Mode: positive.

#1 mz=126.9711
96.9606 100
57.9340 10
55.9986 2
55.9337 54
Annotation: Best ion formula, uncertain: C3H5Cl2O+. Confidence 0.73. RT = 0.9 min.
Possible structures for C3H4Cl2O [M+H]+ (probability): Bis(chloromethyl) ketone, O=C(CCl)CCl, p=7% | 3,3-dichlorooxetane, ClC1(Cl)COC1, p=4% | 2,3-dichlorocyclopropan-1-ol, OC1C(Cl)C1Cl, p=4% | none of these, p=85%
Fragment ions: 96.9606: C2H3Cl2+

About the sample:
Sample origin: Aspergillus section Flavi
MS platform: Agilent Quadrupole Time-of-Flight LC/MS
Extract: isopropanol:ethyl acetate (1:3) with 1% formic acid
Material: agar culture plugs
Time: 7 days
Medium: Czapek yeast agar (CYA)
Data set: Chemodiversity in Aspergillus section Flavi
